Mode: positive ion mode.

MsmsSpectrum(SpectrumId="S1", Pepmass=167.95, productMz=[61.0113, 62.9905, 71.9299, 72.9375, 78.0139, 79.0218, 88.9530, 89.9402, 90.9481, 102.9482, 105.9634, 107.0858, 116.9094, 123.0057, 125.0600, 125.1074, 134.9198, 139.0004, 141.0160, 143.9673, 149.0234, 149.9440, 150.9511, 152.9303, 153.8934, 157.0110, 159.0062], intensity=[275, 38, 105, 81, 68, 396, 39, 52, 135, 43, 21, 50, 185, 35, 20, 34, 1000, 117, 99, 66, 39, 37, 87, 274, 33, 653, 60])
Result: Likely inorganic or metal-containing ion. Estimated probability 0.80. Retention time: 1.2 min.

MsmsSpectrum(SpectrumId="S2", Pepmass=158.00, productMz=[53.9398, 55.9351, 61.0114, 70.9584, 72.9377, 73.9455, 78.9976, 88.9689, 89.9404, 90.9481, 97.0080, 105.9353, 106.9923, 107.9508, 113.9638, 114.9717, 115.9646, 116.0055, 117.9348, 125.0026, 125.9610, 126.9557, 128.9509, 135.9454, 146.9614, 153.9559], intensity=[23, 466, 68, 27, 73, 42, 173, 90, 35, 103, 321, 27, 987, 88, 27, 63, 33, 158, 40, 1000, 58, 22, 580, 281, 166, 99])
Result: Likely inorganic or metal-containing ion. Estimated probability 0.80. Retention time: 1.2 min.

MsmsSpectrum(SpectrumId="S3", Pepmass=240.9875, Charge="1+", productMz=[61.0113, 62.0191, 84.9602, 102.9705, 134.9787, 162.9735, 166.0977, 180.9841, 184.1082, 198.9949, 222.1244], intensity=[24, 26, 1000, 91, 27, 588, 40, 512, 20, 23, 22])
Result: Likely inorganic or metal-containing ion. Estimated probability 0.80. Retention time: 1.2 min.

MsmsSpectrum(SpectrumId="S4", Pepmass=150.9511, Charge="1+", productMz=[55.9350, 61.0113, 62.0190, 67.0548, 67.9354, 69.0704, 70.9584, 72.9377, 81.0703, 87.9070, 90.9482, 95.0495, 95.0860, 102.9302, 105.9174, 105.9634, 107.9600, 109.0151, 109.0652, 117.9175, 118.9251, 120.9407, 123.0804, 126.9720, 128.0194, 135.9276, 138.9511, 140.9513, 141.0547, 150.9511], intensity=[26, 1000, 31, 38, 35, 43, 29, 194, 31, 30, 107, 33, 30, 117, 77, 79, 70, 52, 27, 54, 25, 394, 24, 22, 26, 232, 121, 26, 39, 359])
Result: Likely inorganic or metal-containing ion. Estimated probability 0.80. Retention time: 1.2 min.

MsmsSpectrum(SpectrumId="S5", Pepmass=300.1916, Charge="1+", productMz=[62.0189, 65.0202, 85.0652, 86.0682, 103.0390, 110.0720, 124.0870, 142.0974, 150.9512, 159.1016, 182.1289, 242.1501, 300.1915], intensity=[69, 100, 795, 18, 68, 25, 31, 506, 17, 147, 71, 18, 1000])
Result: By mass alone: 159.1016 C8H15O3+, 142.0974 C6H12N3O+, 103.0390 C4H7O3+, 85.0652 C5H9O+. Retention time: 1.2 min.

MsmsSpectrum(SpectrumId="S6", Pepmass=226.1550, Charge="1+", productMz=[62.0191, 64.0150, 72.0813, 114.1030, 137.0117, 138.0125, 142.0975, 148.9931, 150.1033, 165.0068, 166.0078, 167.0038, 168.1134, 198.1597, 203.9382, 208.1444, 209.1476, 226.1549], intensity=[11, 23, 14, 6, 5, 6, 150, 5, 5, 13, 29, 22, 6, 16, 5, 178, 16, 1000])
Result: By mass alone: 142.0975 C6H12N3O+, 72.0813 C4H10N+. Retention time: 1.2 min.

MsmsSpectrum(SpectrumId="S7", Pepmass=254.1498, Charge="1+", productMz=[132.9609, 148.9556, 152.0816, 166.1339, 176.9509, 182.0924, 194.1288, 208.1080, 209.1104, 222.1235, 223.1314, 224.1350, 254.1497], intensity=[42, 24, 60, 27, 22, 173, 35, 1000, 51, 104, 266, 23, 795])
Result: By mass alone: 152.0816 C7H10N3O+. Retention time: 1.2 min.

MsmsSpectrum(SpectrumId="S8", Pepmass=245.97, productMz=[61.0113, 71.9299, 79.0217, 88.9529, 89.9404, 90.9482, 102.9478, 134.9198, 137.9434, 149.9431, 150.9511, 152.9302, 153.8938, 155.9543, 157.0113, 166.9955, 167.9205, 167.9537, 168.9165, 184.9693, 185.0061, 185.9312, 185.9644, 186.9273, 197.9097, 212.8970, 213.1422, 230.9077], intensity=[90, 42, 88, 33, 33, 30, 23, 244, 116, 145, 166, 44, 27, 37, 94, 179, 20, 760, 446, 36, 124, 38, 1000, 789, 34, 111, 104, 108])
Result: Likely inorganic or metal-containing ion. Estimated probability 0.80. Retention time: 1.2 min.

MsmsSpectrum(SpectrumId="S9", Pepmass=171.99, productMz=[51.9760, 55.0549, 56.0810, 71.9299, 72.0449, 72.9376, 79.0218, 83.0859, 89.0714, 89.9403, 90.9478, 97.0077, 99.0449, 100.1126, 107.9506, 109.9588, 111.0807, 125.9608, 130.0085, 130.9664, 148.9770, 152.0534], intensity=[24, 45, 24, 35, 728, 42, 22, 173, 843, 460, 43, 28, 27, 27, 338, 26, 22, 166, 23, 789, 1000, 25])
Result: Likely inorganic or metal-containing ion. Estimated probability 0.80. Retention time: 1.2 min.

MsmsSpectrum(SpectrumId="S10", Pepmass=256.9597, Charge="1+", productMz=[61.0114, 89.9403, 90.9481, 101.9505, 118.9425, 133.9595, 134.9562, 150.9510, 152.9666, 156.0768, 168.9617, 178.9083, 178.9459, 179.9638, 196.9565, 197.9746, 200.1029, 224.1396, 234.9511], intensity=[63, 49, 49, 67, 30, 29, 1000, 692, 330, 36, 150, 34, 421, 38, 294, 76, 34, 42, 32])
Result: Likely inorganic or metal-containing ion. Estimated probability 0.80. Retention time: 1.2 min.

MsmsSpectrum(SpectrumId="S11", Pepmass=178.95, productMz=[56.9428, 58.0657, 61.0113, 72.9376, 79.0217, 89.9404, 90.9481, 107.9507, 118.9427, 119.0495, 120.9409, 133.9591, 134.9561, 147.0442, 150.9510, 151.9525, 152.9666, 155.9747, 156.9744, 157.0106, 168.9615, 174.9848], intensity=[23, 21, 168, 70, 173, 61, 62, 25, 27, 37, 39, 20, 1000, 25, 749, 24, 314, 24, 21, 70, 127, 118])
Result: Likely inorganic or metal-containing ion. Estimated probability 0.80. Retention time: 1.2 min.

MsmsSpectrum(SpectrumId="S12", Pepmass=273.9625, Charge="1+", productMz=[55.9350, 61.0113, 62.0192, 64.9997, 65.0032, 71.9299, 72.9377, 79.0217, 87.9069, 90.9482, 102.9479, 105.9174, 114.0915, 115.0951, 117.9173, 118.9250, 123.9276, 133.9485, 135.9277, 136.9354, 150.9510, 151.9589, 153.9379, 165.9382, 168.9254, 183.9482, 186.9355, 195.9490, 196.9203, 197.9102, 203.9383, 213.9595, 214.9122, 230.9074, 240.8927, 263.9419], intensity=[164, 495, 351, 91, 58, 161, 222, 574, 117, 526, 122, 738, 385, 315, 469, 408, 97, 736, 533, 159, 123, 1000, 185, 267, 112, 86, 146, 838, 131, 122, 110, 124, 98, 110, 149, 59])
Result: Likely inorganic or metal-containing ion. Estimated probability 0.80. Retention time: 1.2 min.

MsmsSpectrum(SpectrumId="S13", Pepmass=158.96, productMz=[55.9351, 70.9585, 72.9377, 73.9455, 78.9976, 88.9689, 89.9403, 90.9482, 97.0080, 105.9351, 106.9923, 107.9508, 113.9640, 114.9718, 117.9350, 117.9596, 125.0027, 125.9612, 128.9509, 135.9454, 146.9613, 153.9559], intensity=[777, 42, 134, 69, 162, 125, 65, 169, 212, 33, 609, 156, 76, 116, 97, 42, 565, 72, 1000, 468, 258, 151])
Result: Likely inorganic or metal-containing ion. Estimated probability 0.80. Retention time: 1.2 min.

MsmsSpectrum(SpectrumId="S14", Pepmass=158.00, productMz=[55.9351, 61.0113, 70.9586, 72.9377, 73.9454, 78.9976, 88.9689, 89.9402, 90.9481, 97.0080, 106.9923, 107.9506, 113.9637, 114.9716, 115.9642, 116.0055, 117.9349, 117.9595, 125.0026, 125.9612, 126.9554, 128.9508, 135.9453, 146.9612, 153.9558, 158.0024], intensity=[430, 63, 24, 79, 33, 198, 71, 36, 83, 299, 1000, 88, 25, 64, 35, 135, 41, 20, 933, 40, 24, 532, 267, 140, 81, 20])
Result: Likely inorganic or metal-containing ion. Estimated probability 0.80. Retention time: 1.2 min.

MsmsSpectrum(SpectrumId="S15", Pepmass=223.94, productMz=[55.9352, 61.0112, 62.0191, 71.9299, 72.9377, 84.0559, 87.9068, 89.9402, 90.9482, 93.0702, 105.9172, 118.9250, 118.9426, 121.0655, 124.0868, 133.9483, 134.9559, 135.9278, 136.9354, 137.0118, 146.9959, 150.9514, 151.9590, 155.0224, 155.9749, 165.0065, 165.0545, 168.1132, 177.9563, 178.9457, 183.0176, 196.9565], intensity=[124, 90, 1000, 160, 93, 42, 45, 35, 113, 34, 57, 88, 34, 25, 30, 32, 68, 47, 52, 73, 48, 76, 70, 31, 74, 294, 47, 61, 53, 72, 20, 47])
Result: Likely inorganic or metal-containing ion. Estimated probability 0.80. Retention time: 1.2 min.

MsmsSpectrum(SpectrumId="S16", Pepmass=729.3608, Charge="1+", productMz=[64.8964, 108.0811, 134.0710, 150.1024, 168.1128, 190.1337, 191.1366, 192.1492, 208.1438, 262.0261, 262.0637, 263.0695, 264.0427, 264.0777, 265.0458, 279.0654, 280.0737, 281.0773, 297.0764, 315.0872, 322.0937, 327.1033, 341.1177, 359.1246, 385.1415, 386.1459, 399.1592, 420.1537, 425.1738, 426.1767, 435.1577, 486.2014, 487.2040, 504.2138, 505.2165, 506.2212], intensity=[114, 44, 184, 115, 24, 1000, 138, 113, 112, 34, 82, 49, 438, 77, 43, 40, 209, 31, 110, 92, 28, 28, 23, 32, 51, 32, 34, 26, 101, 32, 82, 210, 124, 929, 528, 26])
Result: By mass alone: 150.1024 C8H12N3+, 134.0710 C7H8N3+. Retention time: 1.2 min.

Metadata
Source: Euphorbiaceae
MS platform: Q-Exactive Plus
Preparation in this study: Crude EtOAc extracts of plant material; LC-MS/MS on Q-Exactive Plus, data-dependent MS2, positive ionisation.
Material: plant crude extract
Setting: New Caledonia
Extract: ethyl acetate
Method: Q-Exactive Plus, ddMS2, positive mode
Dataset: New Caledonian Euphorbiaceae part2
Accession: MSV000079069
